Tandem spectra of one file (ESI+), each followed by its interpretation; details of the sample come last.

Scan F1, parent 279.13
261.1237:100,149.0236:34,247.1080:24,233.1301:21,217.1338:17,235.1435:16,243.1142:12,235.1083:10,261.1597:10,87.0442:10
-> Fragments with one fitting formula: 87.0442 C4H7O2+. RT = 40 s

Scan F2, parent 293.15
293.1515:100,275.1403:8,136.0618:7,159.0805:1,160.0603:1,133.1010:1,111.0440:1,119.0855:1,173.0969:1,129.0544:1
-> Fragments with one fitting formula: 136.0618 C5H6N5+, 133.1010 C10H13+, 129.0544 C6H9O3+, 119.0855 C9H11+, 111.0440 C6H7O2+. Commonly read as 136.0618 (protonated adenine), though other structures fit. RT = 44 s

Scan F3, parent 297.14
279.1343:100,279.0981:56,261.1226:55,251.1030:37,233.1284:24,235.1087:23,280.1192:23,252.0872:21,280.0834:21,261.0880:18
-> Likely calcium adduct ion: CaC9H27N3O3S+. RT = 84 s

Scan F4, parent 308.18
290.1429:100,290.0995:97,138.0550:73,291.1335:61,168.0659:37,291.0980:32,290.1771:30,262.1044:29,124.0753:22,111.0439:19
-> Unassigned. RT = 125 s

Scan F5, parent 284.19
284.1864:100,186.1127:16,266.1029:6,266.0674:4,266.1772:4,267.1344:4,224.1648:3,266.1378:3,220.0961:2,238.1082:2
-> No confident match or formula. RT = 132 s

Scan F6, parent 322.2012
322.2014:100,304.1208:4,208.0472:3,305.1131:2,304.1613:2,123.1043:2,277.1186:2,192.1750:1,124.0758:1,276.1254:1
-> Fragments with one fitting formula: 124.0758 C7H10NO+. RT = 144 s

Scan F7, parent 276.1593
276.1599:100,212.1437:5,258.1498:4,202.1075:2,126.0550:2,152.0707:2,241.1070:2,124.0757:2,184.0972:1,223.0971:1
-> Fragments with one fitting formula: 152.0707 C8H10NO2+, 126.0550 C6H8NO2+, 124.0757 C7H10NO+. RT = 183 s

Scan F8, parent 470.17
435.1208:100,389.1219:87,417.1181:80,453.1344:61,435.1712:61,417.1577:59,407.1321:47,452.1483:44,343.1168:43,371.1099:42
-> Unassigned. RT = 229 s

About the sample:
Source given for the study: environmental samples
Instrument: Q Exactive
Setting: coral reef, Moorea
Extract: solid-phase extraction (PPL)
Material: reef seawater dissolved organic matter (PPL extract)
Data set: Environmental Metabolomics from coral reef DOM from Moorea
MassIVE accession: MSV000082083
